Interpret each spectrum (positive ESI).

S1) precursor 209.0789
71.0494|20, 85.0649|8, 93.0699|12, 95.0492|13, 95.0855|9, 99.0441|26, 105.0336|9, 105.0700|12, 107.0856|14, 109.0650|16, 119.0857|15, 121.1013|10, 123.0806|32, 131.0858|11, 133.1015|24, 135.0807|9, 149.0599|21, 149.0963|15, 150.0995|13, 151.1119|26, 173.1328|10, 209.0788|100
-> Low-mass fragments fit 123.0806 C8H11O+, 109.0650 C7H9O+, 107.0856 C8H11+, 99.0441 C5H7O2+, 95.0855 C7H11+, 95.0492 C6H7O+, 93.0699 C7H9+, 85.0649 C5H9O+, 71.0494 C4H7O+. No confident formula. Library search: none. Retention time: 145 s.

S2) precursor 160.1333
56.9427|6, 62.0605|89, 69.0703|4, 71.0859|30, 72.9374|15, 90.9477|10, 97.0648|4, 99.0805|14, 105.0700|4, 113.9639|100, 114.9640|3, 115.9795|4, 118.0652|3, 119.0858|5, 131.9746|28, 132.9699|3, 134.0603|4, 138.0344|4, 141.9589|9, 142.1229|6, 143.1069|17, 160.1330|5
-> Composition C8H18NO2+; not identified further. Much of the strong signal is not assigned to this ion. Retention time: 146 s.

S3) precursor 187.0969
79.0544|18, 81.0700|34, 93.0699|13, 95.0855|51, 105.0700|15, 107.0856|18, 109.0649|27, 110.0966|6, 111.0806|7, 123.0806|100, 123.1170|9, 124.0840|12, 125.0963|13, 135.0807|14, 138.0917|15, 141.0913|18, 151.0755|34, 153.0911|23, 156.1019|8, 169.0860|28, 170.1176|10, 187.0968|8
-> C9H15O4+; most likely C9H14O4 as [M+H]+. No structure assigned. Confidence 0.89. Retention time: 143 s.
Peak assignments: 187.0968: C9H15O4+ (precursor) | 169.0860: C9H13O3+ (loss of H2O) | 151.0755: C9H11O2+ (loss of 2 H2O) | 141.0913: C8H13O2+ (loss of CH2O2) | 125.0963: C8H13O+ (loss of CH2O3) | 123.0806: C8H11O+ (loss of CH2O2 + H2O) | 111.0806: C7H11O+ (loss of C2H4O3) | 109.0649: C7H9O+ (loss of C2H6O3) | 107.0856: C8H11+ (loss of CH4O4) | 105.0700: C8H9+ (loss of CH6O4) | 95.0855: C7H11+ (loss of C2H4O4) | 93.0699: C7H9+ (loss of C2H6O4) | 81.0700: C6H9+ | 79.0544: C6H7+

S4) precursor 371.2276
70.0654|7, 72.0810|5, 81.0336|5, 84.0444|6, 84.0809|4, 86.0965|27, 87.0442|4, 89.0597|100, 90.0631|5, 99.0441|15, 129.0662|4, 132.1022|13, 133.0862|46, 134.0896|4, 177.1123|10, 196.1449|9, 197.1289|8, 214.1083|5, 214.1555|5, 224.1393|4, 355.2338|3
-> Low-mass fragments fit 133.0862 C6H13O3+, 132.1022 C6H14NO2+, 99.0441 C5H7O2+, 89.0597 C4H9O2+, 86.0965 C5H12N+, 84.0444 C4H6NO+, 70.0654 C4H8N+. Often a marker: 133.0862 (polyethylene glycol unit), 89.0597 (polyethylene glycol unit), 86.0965 (leucine or isoleucine immonium); isomers are possible. No confident formula. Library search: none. Retention time: 143 s.

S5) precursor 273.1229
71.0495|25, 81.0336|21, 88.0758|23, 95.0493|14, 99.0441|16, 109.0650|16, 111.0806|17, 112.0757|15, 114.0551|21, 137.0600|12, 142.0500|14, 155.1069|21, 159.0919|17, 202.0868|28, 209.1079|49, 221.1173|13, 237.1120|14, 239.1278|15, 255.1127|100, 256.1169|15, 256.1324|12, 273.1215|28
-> Precursor loses H2O to 255.1127, CH2O2 + H2O to 209.1079. Ranked ion formulas (unconfirmed): C15H17N2O3+ (84% of fragment height). Top candidate: [M+H]+ of C15H16N2O3. Assuming C15H17N2O3+: peaks explained: 255.1127 C15H15N2O2+, 209.1079 C14H13N2+, 202.0868 C12H12NO2+, 159.0919 C10H11N2+, 142.0500 C6H8NO3+, 137.0600 C8H9O2+, 114.0551 C5H8NO2+, 112.0757 C6H10NO+, 111.0806 C7H11O+, 109.0650 C7H9O+, 99.0441 C5H7O2+, 95.0493 C6H7O+, 88.0758 C4H10NO+, 81.0336 C5H5O+, 71.0495 C4H7O+. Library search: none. Retention time: 145 s.

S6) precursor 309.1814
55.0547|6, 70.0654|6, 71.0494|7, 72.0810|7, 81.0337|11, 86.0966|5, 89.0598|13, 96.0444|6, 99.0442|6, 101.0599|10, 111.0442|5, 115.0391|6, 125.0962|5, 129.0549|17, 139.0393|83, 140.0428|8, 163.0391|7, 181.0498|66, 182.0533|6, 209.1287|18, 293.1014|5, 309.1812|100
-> Best ion formula, uncertain: C16H25N2O4+. The call may need more than this one scan. Confidence 0.57. Retention time: 145 s.
Peak assignments: 309.1812: C16H25N2O4+ (precursor) | 209.1287: C11H17N2O2+ | 181.0498: C9H9O4+ | 163.0391: C9H7O3+ | 139.0393: C7H7O3+ | 129.0549: C6H9O3+ | 125.0962: C8H13O+ | 115.0391: C5H7O3+ | 111.0442: C6H7O2+ | 101.0599: C5H9O2+ | 99.0442: C5H7O2+ | 96.0444: C5H6NO+ | 86.0966: C5H12N+ | 81.0337: C5H5O+ | 72.0810: C4H10N+ | 71.0494: C4H7O+ | 70.0654: C4H8N+ | 55.0547: C4H7+

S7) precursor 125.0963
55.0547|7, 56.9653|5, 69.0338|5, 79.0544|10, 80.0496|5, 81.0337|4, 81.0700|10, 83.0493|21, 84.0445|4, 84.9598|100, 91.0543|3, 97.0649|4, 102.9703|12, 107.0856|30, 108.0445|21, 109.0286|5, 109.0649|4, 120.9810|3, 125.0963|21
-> C8H13O+; most likely C8H12O as [M+H]+. No structure assigned. Much of the strong signal is not assigned to this ion. Retention time: 143 s.

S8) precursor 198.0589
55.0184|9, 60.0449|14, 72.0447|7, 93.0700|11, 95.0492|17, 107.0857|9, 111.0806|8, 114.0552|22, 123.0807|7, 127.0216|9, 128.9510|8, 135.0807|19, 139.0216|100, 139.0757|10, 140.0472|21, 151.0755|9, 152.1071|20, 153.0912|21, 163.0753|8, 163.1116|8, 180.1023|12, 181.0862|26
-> C9H12NO2S+; most likely C9H11NO2S as [M+H]+. No structure assigned. Confidence 0.82. Retention time: 143 s.
Peak assignments: 151.0755: C9H11O2+ (loss of HNS) | 139.0757: C8H11O2+ (loss of CHNS) | 139.0216: C7H7OS+ (loss of C2H5NO) | 135.0807: C9H11O+ (loss of HNOS) | 127.0216: C6H7OS+ (loss of C3H5NO) | 123.0807: C8H11O+ (loss of CHNOS) | 114.0552: C5H8NO2+ (loss of C4H4S) | 111.0806: C7H11O+ (loss of C2HNOS) | 107.0857: C8H11+ (loss of CHNO2S) | 95.0492: C6H7O+ | 93.0700: C7H9+ | 72.0447: C3H6NO+ | 60.0449: C2H6NO+ | 55.0184: C3H3O+

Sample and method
Organism or sample type: Homo sapiens
Acquired on: Q Exactive
Study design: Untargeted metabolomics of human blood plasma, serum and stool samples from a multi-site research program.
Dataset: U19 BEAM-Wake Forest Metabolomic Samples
